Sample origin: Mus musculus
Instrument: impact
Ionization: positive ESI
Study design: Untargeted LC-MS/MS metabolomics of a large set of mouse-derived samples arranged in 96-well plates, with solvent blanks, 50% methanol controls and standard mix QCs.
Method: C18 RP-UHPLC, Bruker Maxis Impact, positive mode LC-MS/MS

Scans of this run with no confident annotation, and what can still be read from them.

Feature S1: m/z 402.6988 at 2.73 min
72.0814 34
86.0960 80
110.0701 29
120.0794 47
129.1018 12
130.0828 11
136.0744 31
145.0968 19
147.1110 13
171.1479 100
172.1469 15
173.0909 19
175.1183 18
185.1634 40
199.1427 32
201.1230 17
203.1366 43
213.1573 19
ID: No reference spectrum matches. Formula: undetermined. Small ions: 147.1110 C6H15N2O2+, 86.0960 C5H12N+, 72.0814 C4H10N+.

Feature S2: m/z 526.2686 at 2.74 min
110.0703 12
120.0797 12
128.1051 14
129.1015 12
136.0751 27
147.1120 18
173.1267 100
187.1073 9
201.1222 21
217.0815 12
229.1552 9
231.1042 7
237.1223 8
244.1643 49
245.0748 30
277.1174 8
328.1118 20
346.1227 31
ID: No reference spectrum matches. Formula: undetermined.

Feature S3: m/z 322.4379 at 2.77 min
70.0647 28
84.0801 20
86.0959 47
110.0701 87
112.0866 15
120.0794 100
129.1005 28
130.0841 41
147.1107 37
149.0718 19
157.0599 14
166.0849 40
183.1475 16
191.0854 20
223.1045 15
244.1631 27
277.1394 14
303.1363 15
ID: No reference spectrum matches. Formula: undetermined. Small ions: 86.0959 C5H12N+, 84.0801 C5H10N+, 70.0647 C4H8N+.

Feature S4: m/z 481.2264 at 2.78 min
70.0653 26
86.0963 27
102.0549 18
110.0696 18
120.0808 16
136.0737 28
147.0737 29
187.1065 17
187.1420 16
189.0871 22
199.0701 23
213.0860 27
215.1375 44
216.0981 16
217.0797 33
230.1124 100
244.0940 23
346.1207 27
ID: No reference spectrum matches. Formula: undetermined. Small ions: 102.0549 C4H8NO2+, 86.0963 C5H12N+, 70.0653 C4H8N+.

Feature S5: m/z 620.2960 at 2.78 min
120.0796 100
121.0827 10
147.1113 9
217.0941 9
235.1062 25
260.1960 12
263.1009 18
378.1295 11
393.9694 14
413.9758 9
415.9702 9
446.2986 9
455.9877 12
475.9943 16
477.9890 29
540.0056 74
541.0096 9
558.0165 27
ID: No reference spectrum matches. Formula: undetermined. Small ions: 147.1113 C6H15N2O2+.

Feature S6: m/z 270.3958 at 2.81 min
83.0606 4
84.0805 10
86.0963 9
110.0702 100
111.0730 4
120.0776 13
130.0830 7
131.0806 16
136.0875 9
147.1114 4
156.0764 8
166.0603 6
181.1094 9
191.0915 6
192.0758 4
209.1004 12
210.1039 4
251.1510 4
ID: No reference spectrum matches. Formula: undetermined.

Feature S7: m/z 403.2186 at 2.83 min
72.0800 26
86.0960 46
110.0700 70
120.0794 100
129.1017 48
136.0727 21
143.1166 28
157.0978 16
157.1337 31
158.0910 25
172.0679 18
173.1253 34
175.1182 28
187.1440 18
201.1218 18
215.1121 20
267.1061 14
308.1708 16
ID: C17H31N4O7+; most likely C17H30N4O7 as [M+H]+. No structure assigned. A better scan would help confirm this.
Peak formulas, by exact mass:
  72.0800 C4H10N+
  86.0960 C5H12N+
  110.0700 C5H8N3+
  143.1166 C7H15N2O+
  158.0910 C6H12N3O2+
  175.1182 C6H15N4O2+
  187.1440 C9H19N2O2+
  201.1218 C9H17N2O3+
  215.1121 C8H15N4O3+
  308.1708 C16H24N2O4+•

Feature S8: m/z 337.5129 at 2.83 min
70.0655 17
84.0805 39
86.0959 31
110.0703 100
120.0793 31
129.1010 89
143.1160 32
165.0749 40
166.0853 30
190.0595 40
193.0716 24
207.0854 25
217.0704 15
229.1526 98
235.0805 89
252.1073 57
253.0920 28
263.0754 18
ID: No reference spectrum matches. Formula: undetermined. Small ions: 86.0959 C5H12N+, 84.0805 C5H10N+, 70.0655 C4H8N+.

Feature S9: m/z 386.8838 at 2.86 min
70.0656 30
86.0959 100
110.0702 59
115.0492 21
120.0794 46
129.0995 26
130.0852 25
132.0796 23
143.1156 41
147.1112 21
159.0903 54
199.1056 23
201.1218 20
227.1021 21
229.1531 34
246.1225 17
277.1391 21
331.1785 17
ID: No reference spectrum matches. Formula: undetermined. Small ions: 159.0903 C10H11N2+, 147.1112 C6H15N2O2+, 132.0796 C9H10N+, 86.0959 C5H12N+, 70.0656 C4H8N+.

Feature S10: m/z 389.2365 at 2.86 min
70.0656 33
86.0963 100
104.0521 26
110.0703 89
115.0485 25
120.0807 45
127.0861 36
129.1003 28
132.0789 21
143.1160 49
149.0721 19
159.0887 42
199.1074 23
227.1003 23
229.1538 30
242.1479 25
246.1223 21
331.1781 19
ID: C17H33N4O6+; most likely C17H32N4O6 as [M+H]+. No structure assigned. A better scan would help confirm this.
Peak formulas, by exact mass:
  70.0656 C4H8N+
  86.0963 C5H12N+
  110.0703 C5H8N3+
  115.0485 C4H7N2O2+
  127.0861 C6H11N2O+
  132.0789 C9H10N+
  143.1160 C7H15N2O+
  199.1074 C9H15N2O3+
  227.1003 C10H15N2O4+
  229.1538 C11H21N2O3+
  242.1479 C11H20N3O3+
  246.1223 C15H18O3+•

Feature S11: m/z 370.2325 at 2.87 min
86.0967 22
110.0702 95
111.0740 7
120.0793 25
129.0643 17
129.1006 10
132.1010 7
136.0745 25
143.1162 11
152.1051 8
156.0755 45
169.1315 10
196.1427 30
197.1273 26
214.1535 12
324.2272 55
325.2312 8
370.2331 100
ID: Best ion formula, uncertain: C18H32N3O5+. Likely class: Carboxylic acids and derivatives.
Peak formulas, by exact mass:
  86.0967 C5H12N+
  110.0702 C5H8N3+
  129.0643 C5H9N2O2+
  132.1010 C6H14NO2+
  136.0745 C8H10NO+
  143.1162 C7H15N2O+
  152.1051 C9H14NO+
  156.0755 C6H10N3O2+
  169.1315 C9H17N2O+
  196.1427 C10H18N3O+
  197.1273 C10H17N2O2+
  214.1535 C10H20N3O2+
  324.2272 C17H30N3O3+ loss of CH2O2
  370.2331 C18H32N3O5+ (precursor)

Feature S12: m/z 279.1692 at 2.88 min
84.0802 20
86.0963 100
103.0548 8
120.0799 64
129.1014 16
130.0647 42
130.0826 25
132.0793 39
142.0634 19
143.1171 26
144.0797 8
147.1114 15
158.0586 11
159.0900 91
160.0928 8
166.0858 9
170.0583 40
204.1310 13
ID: [M+H]+ of C15H22N2O3; a weak lead is H-Leu-Phe-OH, CC(C)CC(N)C(=O)NC(Cc1ccccc1)C(=O)O or something close to it. Likely class: Carboxylic acids and derivatives. A better scan would help confirm this.
Peak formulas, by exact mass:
  84.0802 C5H10N+
  86.0963 C5H12N+
  130.0647 C9H8N+
  132.0793 C9H10N+
  142.0634 C10H8N+
  143.1171 C7H15N2O+
  144.0797 C10H10N+
  147.1114 C6H15N2O2+
  159.0900 C10H11N2+
  166.0858 C9H12NO2+
Structure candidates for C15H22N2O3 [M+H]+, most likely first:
  H-Leu-Phe-OH, CC(C)CC(N)C(=O)NC(Cc1ccccc1)C(=O)O, p=0.24
  H-Ile-Phe, CCC(C)C(N)C(=O)NC(Cc1ccccc1)C(=O)O, p=0.08
  not listed, p=0.68

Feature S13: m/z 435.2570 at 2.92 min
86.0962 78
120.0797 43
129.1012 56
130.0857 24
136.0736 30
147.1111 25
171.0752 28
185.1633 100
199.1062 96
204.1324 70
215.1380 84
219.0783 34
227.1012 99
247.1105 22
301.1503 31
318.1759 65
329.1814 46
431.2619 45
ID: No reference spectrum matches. Formula: undetermined. Small ions: 147.1111 C6H15N2O2+, 86.0962 C5H12N+.

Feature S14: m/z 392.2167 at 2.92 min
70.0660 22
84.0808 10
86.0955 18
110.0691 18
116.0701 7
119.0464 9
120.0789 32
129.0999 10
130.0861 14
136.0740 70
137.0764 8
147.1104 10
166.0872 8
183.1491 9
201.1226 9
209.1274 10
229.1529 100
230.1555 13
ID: [M+H]+ of C20H29N3O5; a weak lead is Tyr-Pro-Ile, CCC(C)C(NC(=O)C1CCCN1C(=O)C(N)Cc1ccc(O)cc1)C(=O)O or something close to it.
Peak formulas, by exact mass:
  84.0808 C5H10N+
  86.0955 C5H12N+
  116.0701 C5H10NO2+
  130.0861 C6H12NO2+
  136.0740 C8H10NO+
  183.1491 C10H19N2O+
  201.1226 C9H17N2O3+
  209.1274 C11H17N2O2+
  229.1529 C11H21N2O3+
Structure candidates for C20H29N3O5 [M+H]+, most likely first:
  Tyr-Pro-Ile, CCC(C)C(NC(=O)C1CCCN1C(=O)C(N)Cc1ccc(O)cc1)C(=O)O, p=0.10
  not listed, p=0.90

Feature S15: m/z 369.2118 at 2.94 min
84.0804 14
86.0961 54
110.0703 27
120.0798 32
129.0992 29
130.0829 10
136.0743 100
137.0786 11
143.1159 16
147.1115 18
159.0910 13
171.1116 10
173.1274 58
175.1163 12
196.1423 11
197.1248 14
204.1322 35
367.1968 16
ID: Best ion formula, uncertain: C17H29N4O5+.
Peak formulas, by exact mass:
  84.0804 C5H10N+
  86.0961 C5H12N+
  110.0703 C5H8N3+
  136.0743 C8H10NO+
  143.1159 C7H15N2O+
  147.1115 C6H15N2O2+
  159.0910 C10H11N2+
  171.1116 C8H15N2O2+
  173.1274 C8H17N2O2+
  196.1423 C10H18N3O+
  204.1322 C8H18N3O3+

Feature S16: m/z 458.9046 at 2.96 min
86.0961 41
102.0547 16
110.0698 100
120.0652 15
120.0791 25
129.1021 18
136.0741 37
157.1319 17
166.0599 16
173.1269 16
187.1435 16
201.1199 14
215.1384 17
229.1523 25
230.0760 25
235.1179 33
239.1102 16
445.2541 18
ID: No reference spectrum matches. Formula: undetermined. Small ions: 102.0547 C4H8NO2+, 86.0961 C5H12N+.

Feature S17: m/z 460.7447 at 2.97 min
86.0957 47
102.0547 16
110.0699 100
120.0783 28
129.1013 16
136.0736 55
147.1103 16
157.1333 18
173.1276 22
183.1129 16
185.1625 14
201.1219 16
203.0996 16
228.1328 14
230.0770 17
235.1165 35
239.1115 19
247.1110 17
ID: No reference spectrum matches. Formula: undetermined. Small ions: 157.1333 C8H17N2O+, 102.0547 C4H8NO2+, 86.0957 C5H12N+.

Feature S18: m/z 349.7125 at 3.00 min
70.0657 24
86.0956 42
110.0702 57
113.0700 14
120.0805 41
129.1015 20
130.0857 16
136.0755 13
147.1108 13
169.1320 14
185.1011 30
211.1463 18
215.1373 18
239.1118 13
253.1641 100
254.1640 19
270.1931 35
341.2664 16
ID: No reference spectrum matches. Formula: undetermined. Small ions: 147.1108 C6H15N2O2+, 136.0755 C8H10NO+, 113.0700 C5H9N2O+, 86.0956 C5H12N+, 70.0657 C4H8N+.

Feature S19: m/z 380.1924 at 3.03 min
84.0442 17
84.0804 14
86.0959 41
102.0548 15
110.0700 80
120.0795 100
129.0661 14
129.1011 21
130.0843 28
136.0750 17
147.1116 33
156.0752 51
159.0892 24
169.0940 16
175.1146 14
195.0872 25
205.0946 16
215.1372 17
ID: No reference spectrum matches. Formula: undetermined. Small ions: 102.0548 C4H8NO2+, 86.0959 C5H12N+, 84.0804 C5H10N+, 84.0442 C4H6NO+.

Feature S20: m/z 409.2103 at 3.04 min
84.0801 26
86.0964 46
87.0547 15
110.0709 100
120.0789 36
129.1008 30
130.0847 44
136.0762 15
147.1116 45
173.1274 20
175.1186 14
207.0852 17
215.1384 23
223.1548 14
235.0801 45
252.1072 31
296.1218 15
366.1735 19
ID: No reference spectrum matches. Formula: undetermined. Small ions: 87.0547 C3H7N2O+, 86.0964 C5H12N+, 84.0801 C5H10N+.

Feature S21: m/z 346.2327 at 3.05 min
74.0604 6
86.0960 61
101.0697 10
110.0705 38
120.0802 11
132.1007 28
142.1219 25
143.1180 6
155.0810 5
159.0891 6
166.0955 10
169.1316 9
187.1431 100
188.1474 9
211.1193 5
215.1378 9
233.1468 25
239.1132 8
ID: C16H32N3O5+; most likely C16H31N3O5 as [M+H]+. No structure assigned. A better scan would help confirm this.
Peak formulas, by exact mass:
  74.0604 C3H8NO+
  86.0960 C5H12N+
  101.0697 C4H9N2O+
  110.0705 C5H8N3+
  132.1007 C6H14NO2+
  142.1219 C8H16NO+
  143.1180 C7H15N2O+
  155.0810 C7H11N2O2+
  166.0955 C8H12N3O+
  169.1316 C9H17N2O+
  187.1431 C9H19N2O2+
  215.1378 C10H19N2O3+
  233.1468 C10H21N2O4+

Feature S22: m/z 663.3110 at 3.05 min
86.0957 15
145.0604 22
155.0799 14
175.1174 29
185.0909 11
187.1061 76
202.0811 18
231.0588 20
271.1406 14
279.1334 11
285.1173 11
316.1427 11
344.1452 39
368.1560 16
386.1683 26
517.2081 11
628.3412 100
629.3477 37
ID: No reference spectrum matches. Formula: undetermined. Small ions: 86.0957 C5H12N+.

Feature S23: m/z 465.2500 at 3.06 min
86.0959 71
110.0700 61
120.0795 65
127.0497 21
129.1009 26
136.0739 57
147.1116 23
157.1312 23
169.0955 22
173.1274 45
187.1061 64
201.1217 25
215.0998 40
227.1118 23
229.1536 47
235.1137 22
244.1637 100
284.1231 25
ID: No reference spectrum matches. Formula: undetermined. Small ions: 86.0959 C5H12N+.

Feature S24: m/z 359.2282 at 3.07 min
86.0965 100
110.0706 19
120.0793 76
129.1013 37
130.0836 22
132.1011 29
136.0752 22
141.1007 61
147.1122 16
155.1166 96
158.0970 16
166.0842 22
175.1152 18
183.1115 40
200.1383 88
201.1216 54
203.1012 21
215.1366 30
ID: [M+H]+ of C16H30N4O5; a weak lead is Asn-Ile-Leu, CCC(C)C(NC(=O)C(N)CC(N)=O)C(=O)NC(CC(C)C)C(=O)O or something close to it. Likely class: Polypeptides.
Peak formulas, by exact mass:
  86.0965 C5H12N+
  110.0706 C5H8N3+
  132.1011 C6H14NO2+
  136.0752 C8H10NO+
  141.1007 C7H13N2O+
  147.1122 C6H15N2O2+
  155.1166 C8H15N2O+
  166.0842 C9H12NO2+
  183.1115 C9H15N2O2+
  200.1383 C9H18N3O2+
  201.1216 C9H17N2O3+
  203.1012 C8H15N2O4+
  215.1366 C10H19N2O3+

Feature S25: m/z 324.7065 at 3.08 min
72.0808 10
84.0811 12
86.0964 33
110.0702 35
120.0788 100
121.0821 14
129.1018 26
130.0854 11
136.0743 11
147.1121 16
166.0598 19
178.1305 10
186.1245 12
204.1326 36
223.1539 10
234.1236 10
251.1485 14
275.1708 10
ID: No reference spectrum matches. Formula: undetermined. Small ions: 86.0964 C5H12N+, 84.0811 C5H10N+, 72.0808 C4H10N+.
